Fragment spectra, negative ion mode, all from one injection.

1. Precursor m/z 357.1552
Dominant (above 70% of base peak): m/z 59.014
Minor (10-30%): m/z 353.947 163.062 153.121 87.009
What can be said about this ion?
Tentative composition C17H25O8-. (p = 0.87) The spectrum may be mixed. RT = 0.8 min Collision energy 30.
Fragment ions: 163.062 C6H11O5-; 87.009 C3H3O3-; 59.014 C2H3O2-

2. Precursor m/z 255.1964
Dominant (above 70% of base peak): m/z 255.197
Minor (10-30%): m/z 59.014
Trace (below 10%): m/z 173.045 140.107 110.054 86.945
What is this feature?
Tentative composition C15H27O3-. The spectrum may be mixed. RT = 0.8 min Collision energy 30.

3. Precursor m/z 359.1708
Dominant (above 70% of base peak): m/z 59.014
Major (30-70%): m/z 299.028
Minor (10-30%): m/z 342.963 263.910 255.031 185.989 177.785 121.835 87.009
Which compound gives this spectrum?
Tentative composition C17H27O8-. A better scan would help confirm this. The spectrum may be mixed. RT = 0.8 min Collision energy 30.

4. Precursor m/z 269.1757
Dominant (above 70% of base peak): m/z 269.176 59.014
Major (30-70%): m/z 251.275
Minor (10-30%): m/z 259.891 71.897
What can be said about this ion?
Composition C15H25O4-; not identified further. The spectrum may be mixed. RT = 0.8 min Collision energy 30.

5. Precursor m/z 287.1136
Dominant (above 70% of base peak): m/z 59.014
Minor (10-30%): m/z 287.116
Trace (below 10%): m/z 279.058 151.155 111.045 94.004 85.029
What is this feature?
Tentative composition C13H19O7-. (p = 0.58) The spectrum may be mixed. RT = 0.8 min Collision energy 30.
Fragment ions: 287.116 C13H19O7- (precursor); 111.045 C6H7O2-; 85.029 C4H5O2-; 59.014 C2H3O2-

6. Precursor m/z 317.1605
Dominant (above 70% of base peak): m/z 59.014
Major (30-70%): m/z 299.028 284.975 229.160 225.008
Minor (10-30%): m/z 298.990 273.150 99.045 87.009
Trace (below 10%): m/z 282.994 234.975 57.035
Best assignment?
Composition C15H25O7-; not identified further. A better scan would help confirm this. Much of the strong signal is not assigned to this ion. The spectrum may be mixed. RT = 0.8 min Collision energy 30.

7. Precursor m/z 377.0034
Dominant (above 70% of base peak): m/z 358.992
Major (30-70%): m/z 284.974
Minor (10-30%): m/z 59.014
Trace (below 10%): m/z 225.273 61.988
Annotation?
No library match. No formula scored well. Mass differences fit H2O to 358.992. The spectrum may be mixed. RT = 0.8 min Collision energy 30.

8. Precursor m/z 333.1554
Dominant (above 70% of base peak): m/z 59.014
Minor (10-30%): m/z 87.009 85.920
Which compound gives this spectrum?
Composition C15H25O8-; not identified further. A better scan would help confirm this. (p = 0.90) The spectrum may be mixed. RT = 0.8 min Collision energy 30.
Fragment ions: 87.009 C3H3O3-; 59.014 C2H3O2-

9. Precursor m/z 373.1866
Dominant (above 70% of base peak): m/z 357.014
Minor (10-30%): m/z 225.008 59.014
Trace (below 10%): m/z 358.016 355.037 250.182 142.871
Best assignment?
Tentative composition C18H29O8-. A better scan would help confirm this. Much of the strong signal is not assigned to this ion. The spectrum may be mixed. RT = 0.8 min Collision energy 30.

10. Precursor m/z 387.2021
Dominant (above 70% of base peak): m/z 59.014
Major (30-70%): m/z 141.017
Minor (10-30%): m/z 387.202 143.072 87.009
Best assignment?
Tentative composition C19H31O8-. (p = 0.57) The spectrum may be mixed. RT = 0.8 min Collision energy 30.
Fragment ions: 387.202 C19H31O8- (precursor); 143.072 C7H11O3-; 87.009 C3H3O3-; 59.014 C2H3O2-

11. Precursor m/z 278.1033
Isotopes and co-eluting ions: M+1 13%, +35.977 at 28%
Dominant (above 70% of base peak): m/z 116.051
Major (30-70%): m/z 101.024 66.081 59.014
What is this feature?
Tentative composition C14H16NO5-. (p = 0.72). RT = 0.8 min Collision energy 30.
Fragment ions: 116.051 C8H6N-; 101.024 C4H5O3-; 59.014 C2H3O2-

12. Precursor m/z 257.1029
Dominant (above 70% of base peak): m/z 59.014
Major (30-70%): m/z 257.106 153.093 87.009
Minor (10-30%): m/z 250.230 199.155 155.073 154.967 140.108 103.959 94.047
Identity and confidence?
Tentative composition C12H17O6-. The spectrum may be mixed. RT = 0.8 min Collision energy 30.

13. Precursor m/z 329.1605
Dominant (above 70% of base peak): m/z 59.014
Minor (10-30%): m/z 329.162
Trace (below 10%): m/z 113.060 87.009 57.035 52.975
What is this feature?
Tentative composition C16H25O7-. A better scan would help confirm this. (p = 0.83) The spectrum may be mixed. RT = 0.8 min Collision energy 30.
Fragment ions: 329.162 C16H25O7- (precursor); 113.060 C6H9O2-; 87.009 C3H3O3-; 59.014 C2H3O2-; 57.035 C3H5O-

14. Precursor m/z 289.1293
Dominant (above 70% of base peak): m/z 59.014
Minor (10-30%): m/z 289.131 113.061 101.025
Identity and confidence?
C13H21O7-; most likely C13H22O7 as [M-H]-. No structure assigned. (p = 0.72) The spectrum may be mixed. RT = 0.8 min Collision energy 30.
Fragment ions: 289.131 C13H21O7- (precursor); 113.061 C6H9O2-; 101.025 C4H5O3-; 59.014 C2H3O2-

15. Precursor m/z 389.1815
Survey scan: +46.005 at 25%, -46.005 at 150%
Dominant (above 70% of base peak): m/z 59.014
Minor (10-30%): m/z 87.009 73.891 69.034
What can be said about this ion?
Tentative composition C18H29O9-. (p = 0.56). RT = 0.8 min Collision energy 30.
Fragment ions: 87.009 C3H3O3-; 69.034 C4H5O-; 59.014 C2H3O2-

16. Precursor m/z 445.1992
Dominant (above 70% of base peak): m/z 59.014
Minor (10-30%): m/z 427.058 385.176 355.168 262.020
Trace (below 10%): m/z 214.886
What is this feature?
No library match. Formula candidates: C21H34O8P- (score 0.73, explains 52%). The first would be C21H35O8P as [M-H]-. Under C21H34O8P-: fragments: 355.168 C18H28O5P-, 59.014 C2H3O2-. The spectrum may be mixed. RT = 0.9 min Collision energy 30.

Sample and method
Source: Caenorhabditis elegans
Acquired on: Thermo Orbitrap ID-X Tribrid
Run details: material: whole worms (day 1 adults); medium: NGM plates with OP50, 51 mM NaCl; method: negative mode lipidomics, C18; time: day 1 adult; genotype: osm-8(dr170) ptr-23(dr180) double mutant; sample source: C.Elegans tissue
Dataset: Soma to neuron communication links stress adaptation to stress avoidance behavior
